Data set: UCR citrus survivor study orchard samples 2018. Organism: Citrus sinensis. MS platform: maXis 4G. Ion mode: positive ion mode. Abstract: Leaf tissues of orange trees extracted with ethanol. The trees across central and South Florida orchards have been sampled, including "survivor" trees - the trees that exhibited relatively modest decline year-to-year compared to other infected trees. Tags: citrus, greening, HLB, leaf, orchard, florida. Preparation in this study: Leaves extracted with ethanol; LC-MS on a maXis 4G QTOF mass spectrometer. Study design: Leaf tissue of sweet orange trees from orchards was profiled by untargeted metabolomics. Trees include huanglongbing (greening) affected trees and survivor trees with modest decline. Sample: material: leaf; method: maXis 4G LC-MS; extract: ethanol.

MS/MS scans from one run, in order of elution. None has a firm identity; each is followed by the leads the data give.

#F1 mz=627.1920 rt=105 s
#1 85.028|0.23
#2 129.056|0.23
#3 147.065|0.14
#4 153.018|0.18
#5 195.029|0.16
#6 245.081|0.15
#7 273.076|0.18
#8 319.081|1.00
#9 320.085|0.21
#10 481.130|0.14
Tentatively COc1cc(C2Oc3cc(O)cc(O)c3C(=O)C2OC2OC(COC3OC(C)C(O)C(O)C3O)C(O)C(O)C2O)ccc1O or a related isomer (C28H34O16, [M+H]+). Likely class: Flavonoids.
Annotated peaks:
- m/z 85.028 C4H5O2+
- m/z 147.065 C6H11O4+
- m/z 153.018 C7H5O4+
- m/z 195.029 C9H7O5+
- m/z 245.081 C14H13O4+
- m/z 273.076 C15H13O5+
- m/z 319.081 C16H15O7+
Candidates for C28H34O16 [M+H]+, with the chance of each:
- COc1cc(C2Oc3cc(O)cc(O)c3C(=O)C2OC2OC(COC3OC(C)C(O)C(O)C3O)C(O)C(O)C2O)ccc1O 8%
- COc1ccc(C2Oc3cc(OC4OC(CO)C(O)C(O)C4OC4OC(C)C(O)C(O)C4O)cc(O)c3C(=O)C2O)cc1O 7%
- not listed 85%

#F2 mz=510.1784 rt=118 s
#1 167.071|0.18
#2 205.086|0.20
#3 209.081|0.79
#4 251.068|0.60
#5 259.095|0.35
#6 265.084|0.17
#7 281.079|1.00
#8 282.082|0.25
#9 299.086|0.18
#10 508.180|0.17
Fragments with one fitting formula: 167.071 C9H11O3+.

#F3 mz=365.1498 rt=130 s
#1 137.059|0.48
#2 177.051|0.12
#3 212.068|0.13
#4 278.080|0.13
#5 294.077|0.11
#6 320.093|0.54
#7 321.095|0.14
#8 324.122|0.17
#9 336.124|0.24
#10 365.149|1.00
No confident match or formula.

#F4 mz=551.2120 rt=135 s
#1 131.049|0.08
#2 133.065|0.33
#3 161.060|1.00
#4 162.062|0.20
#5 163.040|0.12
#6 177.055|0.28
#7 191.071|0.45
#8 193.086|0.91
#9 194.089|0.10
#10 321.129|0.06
Likely formula C27H34O12 ([M+H]+, ion C27H35O12+).
Annotated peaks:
- m/z 131.049 C9H7O+
- m/z 133.065 C9H9O+
- m/z 161.060 C10H9O2+
- m/z 163.040 C9H7O3+
- m/z 177.055 C10H9O3+
- m/z 191.071 C11H11O3+
- m/z 193.086 C11H13O3+

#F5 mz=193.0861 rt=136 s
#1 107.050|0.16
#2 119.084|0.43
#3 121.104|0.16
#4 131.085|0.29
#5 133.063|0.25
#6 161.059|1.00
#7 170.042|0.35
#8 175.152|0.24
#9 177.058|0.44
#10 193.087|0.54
Neutral losses: CH4O to 161.059. Fragments with one fitting formula: 131.085 C10H11+, 107.050 C7H7O+.

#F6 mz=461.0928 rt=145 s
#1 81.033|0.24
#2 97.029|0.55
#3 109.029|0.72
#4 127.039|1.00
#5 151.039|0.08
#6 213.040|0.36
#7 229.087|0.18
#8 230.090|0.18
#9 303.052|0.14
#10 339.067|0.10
Ion formula probably C18H21O14+.
Annotated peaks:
- m/z 81.033 C5H5O+
- m/z 97.029 C5H5O2+
- m/z 109.029 C6H5O2+
- m/z 127.039 C6H7O3+
- m/z 151.039 C8H7O3+
- m/z 229.087 C14H13O3+

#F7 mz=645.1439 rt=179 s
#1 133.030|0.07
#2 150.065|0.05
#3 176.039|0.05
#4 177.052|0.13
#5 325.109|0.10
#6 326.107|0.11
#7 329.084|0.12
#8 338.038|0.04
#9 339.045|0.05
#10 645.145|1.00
Ion formula probably C28H30NaO16+.
Annotated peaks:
- m/z 177.052 C8H10NaO3+
- m/z 329.084 C12H18NaO9+
- m/z 338.038 C16H11NaO7+•
- m/z 645.145 C28H30NaO16+ precursor

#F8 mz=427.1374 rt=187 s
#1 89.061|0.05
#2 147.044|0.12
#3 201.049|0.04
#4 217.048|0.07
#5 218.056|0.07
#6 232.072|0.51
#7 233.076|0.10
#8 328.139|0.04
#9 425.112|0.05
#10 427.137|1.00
Ion formula probably C21H24NaO8+.
Annotated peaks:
- m/z 147.044 C9H7O2+
- m/z 217.048 C12H9O4+
- m/z 218.056 C12H10O4+•
- m/z 232.072 C13H12O4+•
- m/z 427.137 C21H24NaO8+ precursor
Candidates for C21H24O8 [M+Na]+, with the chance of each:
- Nitidanin, COc1cc(C2Oc3cc(C=CCO)cc(OC)c3OC2CO)cc(OC)c1O 14%
- COc1cc(C(=O)C(CO)Oc2c(OC)cc(C=CCO)cc2OC)ccc1O 3%
- not listed 83%

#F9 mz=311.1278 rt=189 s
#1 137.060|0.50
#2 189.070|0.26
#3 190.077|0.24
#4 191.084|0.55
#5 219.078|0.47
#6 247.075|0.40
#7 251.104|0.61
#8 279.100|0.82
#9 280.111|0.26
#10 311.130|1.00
Fragments with one fitting formula: 137.060 C8H9O2+.

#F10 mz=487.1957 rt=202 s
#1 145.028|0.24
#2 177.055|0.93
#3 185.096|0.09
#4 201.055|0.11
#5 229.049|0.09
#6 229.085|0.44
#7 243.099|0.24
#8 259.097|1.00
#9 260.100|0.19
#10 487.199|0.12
Ion formula probably C26H31O9+.
Annotated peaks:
- m/z 145.028 C9H5O2+
- m/z 177.055 C10H9O3+
- m/z 185.096 C13H13O+
- m/z 201.055 C12H9O3+
- m/z 229.049 C13H9O4+
- m/z 229.085 C14H13O3+
- m/z 259.097 C15H15O4+
- m/z 487.199 C26H31O9+ precursor

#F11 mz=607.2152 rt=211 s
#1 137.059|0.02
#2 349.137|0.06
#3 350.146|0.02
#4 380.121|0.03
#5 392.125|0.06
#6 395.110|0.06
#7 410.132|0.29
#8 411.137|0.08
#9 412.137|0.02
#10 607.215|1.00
Likely formula C31H36O11 ([M+Na]+, ion C31H36NaO11+). Likely class: Furanoid lignans.
Annotated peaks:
- m/z 137.059 C8H9O2+
- m/z 380.121 C20H21NaO6+•
- m/z 392.125 C23H20O6+•
- m/z 410.132 C21H23NaO7+•
Candidates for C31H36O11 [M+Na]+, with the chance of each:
- buddlenol B, COc1cc(C(O)C(CO)Oc2c(OC)cc(C3Oc4c(OC)cc(C=CCO)cc4C3CO)cc2OC)ccc1O 14%
- Hedyotol C, COc1cc(C(O)C(CO)Oc2c(OC)cc(C3OCC4C(c5ccc(O)c(OC)c5)OCC34)cc2OC)ccc1O 12%
- Ficusesquilignan A, COc1cc(C(O)C(CO)Oc2ccc(C3OCC4C(c5cc(OC)c(O)c(OC)c5)OCC34)cc2OC)ccc1O 9%
- COc1cc(C(O)C(CO)Oc2c(OC)cc(C3OC(c4ccc(O)c(OC)c4)C4COCC34)cc2OC)ccc1O 6%
- COc1cc(C(O)C(OC)Oc2c(OC)cc(C3OCC4C(c5ccc(O)c(OC)c5)OCC34)cc2OC)ccc1O 6%
- not listed 53%

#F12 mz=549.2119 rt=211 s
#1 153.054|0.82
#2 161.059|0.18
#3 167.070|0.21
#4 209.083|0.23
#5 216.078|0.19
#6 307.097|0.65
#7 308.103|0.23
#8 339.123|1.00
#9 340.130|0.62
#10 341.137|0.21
Ion formula probably C31H33O9+.
Annotated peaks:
- m/z 153.054 C8H9O3+
- m/z 161.059 C10H9O2+
- m/z 167.070 C9H11O3+
- m/z 216.078 C13H12O3+•
- m/z 307.097 C19H15O4+
- m/z 339.123 C20H19O5+
- m/z 340.130 C20H20O5+•
- m/z 341.137 C20H21O5+

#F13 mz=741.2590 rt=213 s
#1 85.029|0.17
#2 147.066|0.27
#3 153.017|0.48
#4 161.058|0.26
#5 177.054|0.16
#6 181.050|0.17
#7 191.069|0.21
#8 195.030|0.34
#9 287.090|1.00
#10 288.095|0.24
Likely formula C34H44O18 ([M+H]+, ion C34H45O18+).
Annotated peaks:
- m/z 85.029 C4H5O2+
- m/z 147.066 C6H11O4+
- m/z 153.017 C7H5O4+
- m/z 177.054 C10H9O3+
- m/z 181.050 C9H9O4+
- m/z 191.069 C11H11O3+
- m/z 287.090 C16H15O5+

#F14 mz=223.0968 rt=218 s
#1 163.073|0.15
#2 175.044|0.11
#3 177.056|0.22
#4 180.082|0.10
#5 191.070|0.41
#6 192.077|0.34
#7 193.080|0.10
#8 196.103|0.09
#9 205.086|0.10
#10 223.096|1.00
Composition C12H15O4+; not identified further.

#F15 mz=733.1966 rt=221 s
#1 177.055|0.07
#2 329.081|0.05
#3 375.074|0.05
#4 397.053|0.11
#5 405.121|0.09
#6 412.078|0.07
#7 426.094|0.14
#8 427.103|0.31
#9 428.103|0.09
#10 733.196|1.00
Likely formula C32H38O18 ([M+Na]+, ion C32H38NaO18+).
Annotated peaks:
- m/z 177.055 C10H9O3+
- m/z 329.081 C21H13O4+
- m/z 375.074 C9H20NaO14+
- m/z 397.053 C18H14NaO9+
- m/z 426.094 C22H18O9+•
- m/z 427.103 C22H19O9+
- m/z 733.196 C32H38NaO18+ precursor

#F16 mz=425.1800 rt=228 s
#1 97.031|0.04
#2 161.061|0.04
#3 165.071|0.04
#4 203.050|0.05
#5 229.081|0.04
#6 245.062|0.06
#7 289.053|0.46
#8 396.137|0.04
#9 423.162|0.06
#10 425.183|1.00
Unknown.

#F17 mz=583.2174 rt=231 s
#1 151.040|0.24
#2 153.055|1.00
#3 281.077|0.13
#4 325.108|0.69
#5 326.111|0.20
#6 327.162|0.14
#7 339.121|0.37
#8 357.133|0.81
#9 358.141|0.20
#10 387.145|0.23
Ion formula probably C31H35O11+.
Annotated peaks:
- m/z 151.040 C8H7O3+
- m/z 153.055 C8H9O3+
- m/z 325.108 C19H17O5+
- m/z 357.133 C20H21O6+
- m/z 358.141 C20H22O6+•
- m/z 387.145 C21H23O7+ (C10H12O4 lost)

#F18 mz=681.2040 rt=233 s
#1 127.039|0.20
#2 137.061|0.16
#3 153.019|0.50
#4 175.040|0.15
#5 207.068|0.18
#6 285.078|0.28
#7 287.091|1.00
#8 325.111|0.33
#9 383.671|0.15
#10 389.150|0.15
Composition C31H37O17+; not identified further. This scan alone may not settle the call.
Annotated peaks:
- m/z 127.039 C6H7O3+
- m/z 153.019 C7H5O4+
- m/z 175.040 C10H7O3+
- m/z 287.091 C16H15O5+

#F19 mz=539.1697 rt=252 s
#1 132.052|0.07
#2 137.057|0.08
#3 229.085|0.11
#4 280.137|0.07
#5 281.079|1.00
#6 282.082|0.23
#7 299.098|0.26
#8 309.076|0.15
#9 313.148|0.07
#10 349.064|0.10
Composition C30H28NaO8+; not identified further. This scan alone may not settle the call.
Annotated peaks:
- m/z 137.057 C6H10NaO2+
- m/z 229.085 C14H13O3+
- m/z 309.076 C18H13O5+

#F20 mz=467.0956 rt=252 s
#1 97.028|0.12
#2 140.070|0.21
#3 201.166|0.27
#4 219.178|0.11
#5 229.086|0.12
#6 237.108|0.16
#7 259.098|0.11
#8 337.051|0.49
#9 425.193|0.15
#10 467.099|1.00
Fragments with one fitting formula: 140.070 C7H10NO2+.

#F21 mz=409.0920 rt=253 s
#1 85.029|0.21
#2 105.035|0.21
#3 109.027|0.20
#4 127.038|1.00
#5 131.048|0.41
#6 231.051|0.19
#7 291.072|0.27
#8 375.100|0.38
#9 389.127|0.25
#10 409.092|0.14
Fragments with one fitting formula: 85.029 C4H5O2+.

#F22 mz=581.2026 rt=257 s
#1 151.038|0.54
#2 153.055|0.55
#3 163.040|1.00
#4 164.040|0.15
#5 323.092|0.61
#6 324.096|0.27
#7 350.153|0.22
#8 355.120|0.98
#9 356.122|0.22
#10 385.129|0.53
Fragments with one fitting formula: 153.055 C8H9O3+.

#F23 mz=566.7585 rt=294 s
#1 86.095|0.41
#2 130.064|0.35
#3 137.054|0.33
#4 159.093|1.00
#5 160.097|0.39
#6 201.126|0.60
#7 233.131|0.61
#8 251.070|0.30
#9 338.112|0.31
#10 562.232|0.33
Unknown.

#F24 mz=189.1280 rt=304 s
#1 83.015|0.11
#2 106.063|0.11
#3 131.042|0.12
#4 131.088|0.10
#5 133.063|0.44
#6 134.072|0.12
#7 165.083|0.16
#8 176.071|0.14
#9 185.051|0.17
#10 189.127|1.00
No annotation.

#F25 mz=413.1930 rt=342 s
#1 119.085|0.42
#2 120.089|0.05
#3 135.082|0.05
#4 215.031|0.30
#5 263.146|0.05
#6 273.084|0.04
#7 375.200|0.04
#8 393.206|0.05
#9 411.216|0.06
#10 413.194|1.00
Ion formula probably C22H30NaO6+.
Annotated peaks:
- m/z 119.085 C9H11+
- m/z 215.031 C10H8NaO4+ (C12H22O2 lost)
- m/z 413.194 C22H30NaO6+ precursor
Candidates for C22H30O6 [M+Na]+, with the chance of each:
- denticulatolide, C=C1C(=O)OC2C=C(C)CCC(OC(C)=O)C3(C)CCC(OO3)C(C)=CCC12 10%
- not listed 90%

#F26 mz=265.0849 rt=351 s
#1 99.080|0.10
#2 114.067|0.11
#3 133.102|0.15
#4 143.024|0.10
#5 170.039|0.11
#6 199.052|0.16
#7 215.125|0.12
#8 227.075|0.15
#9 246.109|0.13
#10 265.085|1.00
Ion formula probably C15H14NaO3+. This ion alone may not settle the call.

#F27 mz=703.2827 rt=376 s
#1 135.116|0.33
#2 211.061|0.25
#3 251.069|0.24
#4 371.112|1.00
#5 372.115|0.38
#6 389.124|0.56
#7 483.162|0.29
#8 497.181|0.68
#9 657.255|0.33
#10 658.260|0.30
Neutral losses: CH3NO to 658.260.

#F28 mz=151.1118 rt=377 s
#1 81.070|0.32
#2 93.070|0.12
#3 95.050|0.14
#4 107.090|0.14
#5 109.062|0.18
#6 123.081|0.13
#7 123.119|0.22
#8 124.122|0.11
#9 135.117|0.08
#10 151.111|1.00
Composition C10H15O+; not identified further.

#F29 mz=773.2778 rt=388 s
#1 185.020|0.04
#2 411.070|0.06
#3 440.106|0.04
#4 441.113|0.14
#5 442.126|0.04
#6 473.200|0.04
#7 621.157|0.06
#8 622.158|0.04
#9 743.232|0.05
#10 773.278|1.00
No annotation.

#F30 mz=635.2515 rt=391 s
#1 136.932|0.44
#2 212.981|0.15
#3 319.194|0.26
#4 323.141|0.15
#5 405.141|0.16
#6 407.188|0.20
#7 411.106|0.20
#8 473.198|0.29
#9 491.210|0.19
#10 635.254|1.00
Neutral losses: C6H10O5 to 473.198.
